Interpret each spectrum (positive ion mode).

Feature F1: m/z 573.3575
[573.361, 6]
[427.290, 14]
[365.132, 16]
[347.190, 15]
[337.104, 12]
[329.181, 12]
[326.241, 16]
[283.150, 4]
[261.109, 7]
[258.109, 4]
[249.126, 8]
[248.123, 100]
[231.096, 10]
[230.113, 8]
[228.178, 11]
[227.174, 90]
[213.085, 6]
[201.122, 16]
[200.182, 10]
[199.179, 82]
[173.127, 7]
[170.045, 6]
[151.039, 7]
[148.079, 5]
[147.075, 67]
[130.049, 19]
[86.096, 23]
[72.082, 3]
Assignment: Tentatively CCC(C)C(NC(=O)C(N)CC(C)C)C(=O)NC(C(=O)NC(C(=O)NC(CCC(N)=O)C(=O)O)C(C)O)C(C)C or a related isomer (C26H48N6O8, [M+H]+). RT 2.8 min.
Structure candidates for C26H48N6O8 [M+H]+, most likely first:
- CCC(C)C(NC(=O)C(N)CC(C)C)C(=O)NC(C(=O)NC(C(=O)NC(CCC(N)=O)C(=O)O)C(C)O)C(C)C 0.25
- not listed 0.75
Peaks:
- 86.096: C5H12N+
- 130.049: C5H8NO3+
- 147.075: C5H11N2O3+
- 151.039: C8H7O3+
- 173.127: C8H17N2O2+
- 199.179: C11H23N2O+
- 201.122: C9H17N2O3+
- 227.174: C12H23N2O2+
- 230.113: C9H16N3O4+
- 248.123: C9H18N3O5+
- 573.361: C26H49N6O8+ precursor

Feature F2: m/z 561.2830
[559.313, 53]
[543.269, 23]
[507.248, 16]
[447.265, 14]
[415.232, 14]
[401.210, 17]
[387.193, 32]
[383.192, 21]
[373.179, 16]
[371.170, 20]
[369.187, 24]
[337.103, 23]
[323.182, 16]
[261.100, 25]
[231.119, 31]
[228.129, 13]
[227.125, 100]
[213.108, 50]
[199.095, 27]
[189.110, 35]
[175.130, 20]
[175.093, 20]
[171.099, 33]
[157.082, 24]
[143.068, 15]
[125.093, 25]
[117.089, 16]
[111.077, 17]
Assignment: Precursor loses H2O to 543.269, 3 H2O to 507.248. RT 5.3 min.

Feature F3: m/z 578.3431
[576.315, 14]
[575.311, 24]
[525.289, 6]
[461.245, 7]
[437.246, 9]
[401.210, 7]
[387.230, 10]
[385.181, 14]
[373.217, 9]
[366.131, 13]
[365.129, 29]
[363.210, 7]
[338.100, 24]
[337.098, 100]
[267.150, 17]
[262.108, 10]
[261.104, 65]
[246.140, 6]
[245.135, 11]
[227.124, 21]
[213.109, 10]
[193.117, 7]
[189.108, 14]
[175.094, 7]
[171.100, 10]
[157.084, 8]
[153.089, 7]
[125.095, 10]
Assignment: Ion formula probably C33H49NNaO6+. This ion alone may not settle the call. Much of the strong signal is not assigned to this ion. RT 5.6 min.

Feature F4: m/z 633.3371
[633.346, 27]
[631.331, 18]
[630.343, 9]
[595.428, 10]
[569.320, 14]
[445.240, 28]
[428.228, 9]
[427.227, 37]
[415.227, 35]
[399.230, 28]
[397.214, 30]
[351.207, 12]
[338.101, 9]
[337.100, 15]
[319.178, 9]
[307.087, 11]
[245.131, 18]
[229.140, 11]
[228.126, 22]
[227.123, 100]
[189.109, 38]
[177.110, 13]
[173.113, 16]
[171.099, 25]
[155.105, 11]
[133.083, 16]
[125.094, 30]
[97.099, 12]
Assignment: Precursor loses CH2O2 + H2O to 569.320. Small ions: 97.099 C7H13+. RT 5.6 min.

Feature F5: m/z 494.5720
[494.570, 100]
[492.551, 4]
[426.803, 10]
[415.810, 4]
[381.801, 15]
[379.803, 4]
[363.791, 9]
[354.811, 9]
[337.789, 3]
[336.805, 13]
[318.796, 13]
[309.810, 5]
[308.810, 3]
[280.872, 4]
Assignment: Reads as inorganic or metal-containing ion. RT 10.6 min.

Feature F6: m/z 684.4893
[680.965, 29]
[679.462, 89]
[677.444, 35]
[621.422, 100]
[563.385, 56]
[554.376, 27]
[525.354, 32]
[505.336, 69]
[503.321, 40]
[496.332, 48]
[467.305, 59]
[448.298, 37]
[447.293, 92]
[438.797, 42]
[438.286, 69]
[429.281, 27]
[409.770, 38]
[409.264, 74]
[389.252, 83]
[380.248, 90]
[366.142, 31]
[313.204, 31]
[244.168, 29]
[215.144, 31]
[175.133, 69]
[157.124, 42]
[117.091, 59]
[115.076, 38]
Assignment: Unassigned. RT 11.4 min.

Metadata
Source: Homo sapiens
Instrument: maXis
Preparation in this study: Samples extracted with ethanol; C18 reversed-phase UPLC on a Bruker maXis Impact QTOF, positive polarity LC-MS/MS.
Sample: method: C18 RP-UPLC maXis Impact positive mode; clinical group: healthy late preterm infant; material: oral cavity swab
